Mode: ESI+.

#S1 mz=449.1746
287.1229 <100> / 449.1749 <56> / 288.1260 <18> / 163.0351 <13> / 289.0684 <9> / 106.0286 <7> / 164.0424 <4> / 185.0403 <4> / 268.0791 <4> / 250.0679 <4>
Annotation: Likely formula C21H30O9 ([M+Na]+, ion C21H30NaO9+). It comes off at 2.8 min.
Annotated peaks: 163.0351 C7H8NaO3+; 287.1229 C15H20NaO4+; 289.0684 C13H14NaO6+; 449.1749 C21H30NaO9+ precursor

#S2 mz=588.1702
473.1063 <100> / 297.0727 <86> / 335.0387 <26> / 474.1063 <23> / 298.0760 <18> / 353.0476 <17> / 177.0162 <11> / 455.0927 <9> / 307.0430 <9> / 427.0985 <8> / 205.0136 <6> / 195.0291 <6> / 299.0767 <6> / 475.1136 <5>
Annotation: Candidate ion formulas, none certain: C26H31NNaO13+ 0.19. It comes off at 2.9 min.

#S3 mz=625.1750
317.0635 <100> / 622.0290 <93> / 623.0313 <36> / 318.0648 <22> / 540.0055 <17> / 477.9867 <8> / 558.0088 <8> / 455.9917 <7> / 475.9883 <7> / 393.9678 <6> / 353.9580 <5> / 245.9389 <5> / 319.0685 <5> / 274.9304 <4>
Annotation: Composition C28H33O16+; not identified further. Much of the strong signal is not assigned to this ion. It comes off at 3.0 min.

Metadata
Organism: Capsicum annuum
Instrument: maXis
Study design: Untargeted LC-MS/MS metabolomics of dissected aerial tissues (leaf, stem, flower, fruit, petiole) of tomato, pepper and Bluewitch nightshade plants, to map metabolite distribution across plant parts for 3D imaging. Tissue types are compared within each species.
Sample: method: maXis QTOF, C18, positive mode; material: fruit
Project: 3D Nightshade MaXis
MassIVE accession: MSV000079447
